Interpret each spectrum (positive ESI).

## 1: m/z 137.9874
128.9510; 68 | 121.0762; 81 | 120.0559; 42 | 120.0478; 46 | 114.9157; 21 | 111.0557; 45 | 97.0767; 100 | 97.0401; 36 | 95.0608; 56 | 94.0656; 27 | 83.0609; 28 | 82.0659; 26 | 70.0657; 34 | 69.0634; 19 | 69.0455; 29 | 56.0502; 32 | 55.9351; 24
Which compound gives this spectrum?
No confident match or formula. tR 1018 s.

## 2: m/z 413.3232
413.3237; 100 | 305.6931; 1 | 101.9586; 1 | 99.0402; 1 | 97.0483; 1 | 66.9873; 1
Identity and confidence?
Ion formula C22H46NaO5+; adduct and structure open. Another ion of the same compound would help confirm this. tR 1020 s.

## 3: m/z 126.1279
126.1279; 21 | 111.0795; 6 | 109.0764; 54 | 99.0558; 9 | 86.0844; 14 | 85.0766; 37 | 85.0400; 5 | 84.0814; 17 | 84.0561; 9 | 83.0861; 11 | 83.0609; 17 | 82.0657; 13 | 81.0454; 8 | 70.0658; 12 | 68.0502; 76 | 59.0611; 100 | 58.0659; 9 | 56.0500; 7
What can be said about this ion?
Likely formula C8H15N ([M+H]+, ion C8H16N+). tR 1020 s.

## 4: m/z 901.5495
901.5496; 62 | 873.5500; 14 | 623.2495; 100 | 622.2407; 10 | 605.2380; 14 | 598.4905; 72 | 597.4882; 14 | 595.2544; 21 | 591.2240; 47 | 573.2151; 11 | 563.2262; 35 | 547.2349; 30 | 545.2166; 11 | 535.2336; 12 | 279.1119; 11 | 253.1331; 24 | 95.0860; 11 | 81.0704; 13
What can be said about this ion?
Small ions: 95.0860 C7H11+, 81.0704 C6H9+. tR 1021 s.

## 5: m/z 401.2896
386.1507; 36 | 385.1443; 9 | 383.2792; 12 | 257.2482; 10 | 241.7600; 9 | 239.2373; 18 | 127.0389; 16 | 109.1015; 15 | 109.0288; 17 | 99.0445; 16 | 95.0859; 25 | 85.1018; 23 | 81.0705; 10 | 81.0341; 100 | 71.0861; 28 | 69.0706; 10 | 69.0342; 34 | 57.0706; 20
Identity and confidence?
Likely formula C22H40O6 ([M+H]+, ion C22H41O6+). Confidence 0.72. tR 1024 s.
Ranked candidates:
- CCCCCCCCCCCCCCCC(=O)OCC1OC(O)C(O)C(O)C1O as [M+H-H2O]+ (6%)
- CCCCCCCCCCCCCCCC(=O)OCC1OCC(=O)C(O)C1O as [M+H]+ (4%)
- other (90%)
Peak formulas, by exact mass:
- 57.0706: C4H9+
- 69.0342: C4H5O+
- 69.0706: C5H9+
- 71.0861: C5H11+
- 81.0341: C5H5O+
- 81.0705: C6H9+
- 85.1018: C6H13+
- 95.0859: C7H11+
- 99.0445: C5H7O2+
- 109.0288: C6H5O2+
- 109.1015: C8H13+
- 127.0389: C6H7O3+
- 239.2373: C16H31O+
- 257.2482: C16H33O2+
- 383.2792: C22H39O5+ loss of H2O

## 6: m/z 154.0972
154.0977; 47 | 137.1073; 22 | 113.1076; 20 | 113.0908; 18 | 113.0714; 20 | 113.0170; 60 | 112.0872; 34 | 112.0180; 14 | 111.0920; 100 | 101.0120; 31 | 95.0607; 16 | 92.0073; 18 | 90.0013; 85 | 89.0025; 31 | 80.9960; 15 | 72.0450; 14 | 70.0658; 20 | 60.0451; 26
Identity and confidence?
Likely formula C7H11N3O ([M+H]+, ion C7H12N3O+). tR 1030 s.

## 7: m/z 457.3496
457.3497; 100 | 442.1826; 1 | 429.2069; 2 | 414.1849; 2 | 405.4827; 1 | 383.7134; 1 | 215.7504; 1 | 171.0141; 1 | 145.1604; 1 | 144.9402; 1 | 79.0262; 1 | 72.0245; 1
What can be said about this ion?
Tentative composition C24H50NaO6+. Another ion of the same compound would help confirm this. tR 1033 s.

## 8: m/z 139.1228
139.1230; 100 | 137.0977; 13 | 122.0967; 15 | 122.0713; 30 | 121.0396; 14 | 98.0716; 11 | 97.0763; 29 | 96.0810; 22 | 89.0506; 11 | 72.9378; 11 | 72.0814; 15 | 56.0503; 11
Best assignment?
Likely formula C8H14N2 ([M+H]+, ion C8H15N2+). Confidence 0.85. tR 1035 s.
Ranked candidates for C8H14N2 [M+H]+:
- 4-methyl-2,3,4,6,7,8-hexahydropyrrolo[1,2-a]pyrimidine, CC1CCN=C2CCCN21 (8%)
- 2,2,5,6-tetramethyl-2,3-dihydropyrazine, CC1=NCC(C)(C)N=C1C (4%)
- 2-(ethenyliminomethyl)-3-methylbut-1-en-1-amine, C=CN=CC(=CN)C(C)C (4%)
- other (84%)
Peak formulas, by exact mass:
- 56.0503: C3H6N+ loss of C5H9N
- 72.0814: C4H10N+ loss of C4H5N
- 96.0810: C6H10N+ loss of C2H5N
- 97.0763: C5H9N2+ loss of C3H6
- 122.0967: C8H12N+ loss of NH3
- 139.1230: C8H15N2+ precursor

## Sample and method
Instrument: Q Exactive
Run type: blank
Method: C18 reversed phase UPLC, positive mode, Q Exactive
Dataset: Massive Cotton pos gutcontent faeces
MassIVE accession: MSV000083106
